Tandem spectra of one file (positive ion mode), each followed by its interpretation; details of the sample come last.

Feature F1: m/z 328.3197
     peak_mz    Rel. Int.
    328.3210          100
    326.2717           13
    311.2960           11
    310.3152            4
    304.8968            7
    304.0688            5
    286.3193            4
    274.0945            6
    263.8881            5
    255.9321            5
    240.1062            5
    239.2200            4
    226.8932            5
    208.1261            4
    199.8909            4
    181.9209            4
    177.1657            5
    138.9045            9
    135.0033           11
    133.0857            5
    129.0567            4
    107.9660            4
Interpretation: Ion formula probably C20H42NO2+. Retention time: 636 s.

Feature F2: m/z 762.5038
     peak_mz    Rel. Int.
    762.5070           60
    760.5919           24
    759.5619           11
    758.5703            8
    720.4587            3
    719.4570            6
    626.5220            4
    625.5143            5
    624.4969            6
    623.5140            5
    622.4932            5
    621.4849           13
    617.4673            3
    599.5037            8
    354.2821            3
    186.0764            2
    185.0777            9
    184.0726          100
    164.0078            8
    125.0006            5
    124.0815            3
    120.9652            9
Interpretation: Ion formula probably C43H73NO8P+. A better scan would help confirm this. Estimated probability 0.82. Retention time: 645 s.
Annotated peaks: 762.5070 C43H73NO8P+ (precursor); 719.4570 C41H68O8P+; 625.5143 C41H69O4+; 622.4932 C37H69NO4P+; 621.4849 C41H65O4+; 184.0726 C5H15NO4P+

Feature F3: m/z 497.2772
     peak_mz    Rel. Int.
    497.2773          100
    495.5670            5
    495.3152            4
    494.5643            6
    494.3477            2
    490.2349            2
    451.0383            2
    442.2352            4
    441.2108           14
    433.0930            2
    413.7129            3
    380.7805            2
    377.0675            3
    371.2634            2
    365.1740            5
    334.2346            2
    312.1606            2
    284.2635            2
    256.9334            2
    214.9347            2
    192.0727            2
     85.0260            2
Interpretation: Ion formula C28H43NaO4P+; adduct and structure open. This ion alone may not settle the call. Retention time: 652 s.

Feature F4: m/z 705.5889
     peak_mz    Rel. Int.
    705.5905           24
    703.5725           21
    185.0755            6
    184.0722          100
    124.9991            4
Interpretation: Ion formula C39H82N2O6P+; adduct and structure open. Estimated probability 1.00. Retention time: 669 s.
Annotated peaks: 705.5905 C39H82N2O6P+ (precursor); 184.0722 C5H15NO4P+

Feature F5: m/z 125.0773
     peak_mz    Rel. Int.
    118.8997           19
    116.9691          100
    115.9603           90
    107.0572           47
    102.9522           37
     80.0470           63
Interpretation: Likely inorganic or metal-containing ion. Estimated probability 0.80. Retention time: 677 s.

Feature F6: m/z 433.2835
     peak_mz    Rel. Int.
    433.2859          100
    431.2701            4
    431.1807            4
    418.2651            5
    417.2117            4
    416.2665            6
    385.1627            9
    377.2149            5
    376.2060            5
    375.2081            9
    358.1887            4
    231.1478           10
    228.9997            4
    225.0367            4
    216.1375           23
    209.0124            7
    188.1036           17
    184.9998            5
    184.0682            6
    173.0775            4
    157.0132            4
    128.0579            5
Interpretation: Likely CCOc1ccc2c(c1)C(C)=CC(C)(C)N2c1cc(OCC)cc2c1NC(C)(C)C=C2C (C28H36N2O2, [M+H]+). Retention time: 684 s.

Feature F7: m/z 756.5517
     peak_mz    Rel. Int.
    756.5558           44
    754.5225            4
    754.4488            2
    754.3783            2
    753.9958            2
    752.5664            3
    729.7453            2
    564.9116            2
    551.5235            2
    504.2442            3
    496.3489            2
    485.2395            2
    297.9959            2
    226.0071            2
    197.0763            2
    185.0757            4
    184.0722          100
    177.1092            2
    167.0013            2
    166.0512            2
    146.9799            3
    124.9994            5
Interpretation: Likely formula C42H78NO8P ([M+H]+, ion C42H79NO8P+). A better scan would help confirm this. Estimated probability 0.84. Retention time: 686 s.
Annotated peaks: 756.5558 C42H79NO8P+ (precursor); 184.0722 C5H15NO4P+; 124.9994 C2H6O4P+

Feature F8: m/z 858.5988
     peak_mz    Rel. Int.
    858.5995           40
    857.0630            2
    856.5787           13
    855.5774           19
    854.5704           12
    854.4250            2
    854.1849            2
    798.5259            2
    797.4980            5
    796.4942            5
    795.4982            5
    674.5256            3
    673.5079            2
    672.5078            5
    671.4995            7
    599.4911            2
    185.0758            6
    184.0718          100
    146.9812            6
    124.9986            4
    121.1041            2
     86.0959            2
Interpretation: Probably PC 42:8, C50H84NO8P, as [M+H]+. Estimated probability 0.89. Retention time: 692 s.
Annotated peaks: 858.5995 C50H85NO8P+ (precursor); 672.5078 C41H71NO4P+; 671.4995 C38H72O7P+; 184.0718 C5H15NO4P+; 124.9986 C2H6O4P+

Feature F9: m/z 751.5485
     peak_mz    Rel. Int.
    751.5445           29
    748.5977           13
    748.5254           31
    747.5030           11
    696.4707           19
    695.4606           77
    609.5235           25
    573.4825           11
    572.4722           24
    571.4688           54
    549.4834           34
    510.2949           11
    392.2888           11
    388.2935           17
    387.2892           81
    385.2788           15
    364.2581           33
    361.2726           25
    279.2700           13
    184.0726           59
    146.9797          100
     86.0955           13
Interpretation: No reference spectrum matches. Formula: undetermined. By mass alone: 86.0955 C5H12N+. Retention time: 711 s.

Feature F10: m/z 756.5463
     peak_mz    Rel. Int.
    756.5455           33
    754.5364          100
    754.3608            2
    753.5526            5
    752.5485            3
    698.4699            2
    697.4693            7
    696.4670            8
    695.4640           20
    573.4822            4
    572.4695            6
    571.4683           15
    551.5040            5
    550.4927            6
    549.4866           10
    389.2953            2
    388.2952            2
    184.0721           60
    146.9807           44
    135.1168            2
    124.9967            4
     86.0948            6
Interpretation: Ion formula probably C42H79NO8P+. Retention time: 717 s.

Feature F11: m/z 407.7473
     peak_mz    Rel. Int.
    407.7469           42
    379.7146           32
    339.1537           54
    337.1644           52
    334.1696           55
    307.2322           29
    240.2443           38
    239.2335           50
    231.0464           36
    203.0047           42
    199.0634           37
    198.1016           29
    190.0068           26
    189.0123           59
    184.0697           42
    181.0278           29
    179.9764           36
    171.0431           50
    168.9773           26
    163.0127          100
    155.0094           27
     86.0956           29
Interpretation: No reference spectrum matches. Formula: undetermined. Precursor loses C2H4 to 379.7146. By mass alone: 86.0956 C5H12N+. Retention time: 738 s.

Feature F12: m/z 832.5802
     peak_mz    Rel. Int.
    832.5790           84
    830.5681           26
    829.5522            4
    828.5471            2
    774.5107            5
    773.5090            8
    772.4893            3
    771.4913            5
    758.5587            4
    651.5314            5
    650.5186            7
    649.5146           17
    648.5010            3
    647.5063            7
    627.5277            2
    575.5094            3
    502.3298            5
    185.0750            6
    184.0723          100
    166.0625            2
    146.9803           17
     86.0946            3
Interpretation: Likely formula C48H82NO8P ([M+H]+, ion C48H83NO8P+). A better scan would help confirm this. Estimated probability 0.87. Retention time: 739 s.
Annotated peaks: 832.5790 C48H83NO8P+ (precursor); 773.5090 C45H74O8P+; 184.0723 C5H15NO4P+

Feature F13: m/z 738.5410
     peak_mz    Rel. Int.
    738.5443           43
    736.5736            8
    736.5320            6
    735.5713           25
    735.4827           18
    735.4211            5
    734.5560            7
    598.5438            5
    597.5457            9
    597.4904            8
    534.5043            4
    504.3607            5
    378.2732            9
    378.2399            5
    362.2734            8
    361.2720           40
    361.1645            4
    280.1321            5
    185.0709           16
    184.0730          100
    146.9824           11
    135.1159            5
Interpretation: Probably PC O-34:5, C42H76NO7P, as [M+H]+. Estimated probability 0.75. Retention time: 766 s.
Annotated peaks: 738.5443 C42H77NO7P+ (precursor); 534.5043 C38H64N+; 378.2732 C19H41NO4P+; 361.2720 C23H37O3+; 280.1321 C18H18NO2+; 146.9824 C4H4O4P+; 135.1159 C10H15+

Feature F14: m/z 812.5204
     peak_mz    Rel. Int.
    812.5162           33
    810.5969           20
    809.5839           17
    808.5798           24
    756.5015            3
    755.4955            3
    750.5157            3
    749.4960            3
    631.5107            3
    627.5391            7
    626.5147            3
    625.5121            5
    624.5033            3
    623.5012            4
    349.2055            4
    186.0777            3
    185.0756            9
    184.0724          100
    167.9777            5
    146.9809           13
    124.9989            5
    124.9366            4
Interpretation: Likely formula C47H74NO8P ([M+H]+, ion C47H75NO8P+). Estimated probability 0.91. Retention time: 779 s.
Annotated peaks: 812.5162 C47H75NO8P+ (precursor); 625.5121 C41H69O4+; 184.0724 C5H15NO4P+; 124.9989 C2H6O4P+

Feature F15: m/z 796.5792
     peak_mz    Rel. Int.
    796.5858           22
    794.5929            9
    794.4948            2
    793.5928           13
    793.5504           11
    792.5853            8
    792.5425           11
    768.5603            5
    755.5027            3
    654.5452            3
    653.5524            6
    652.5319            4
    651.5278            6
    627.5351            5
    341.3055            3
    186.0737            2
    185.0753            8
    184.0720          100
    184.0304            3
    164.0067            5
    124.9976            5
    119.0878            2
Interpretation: Ion formula probably C45H83NO8P+. Estimated probability 0.87. Retention time: 780 s.
Annotated peaks: 796.5858 C45H83NO8P+ (precursor); 627.5351 C41H71O4+; 184.0720 C5H15NO4P+; 124.9976 C2H6O4P+

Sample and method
Organism: Mus musculus
Mass spectrometer: maXis
Project: CalTech murine model autism study
Keywords: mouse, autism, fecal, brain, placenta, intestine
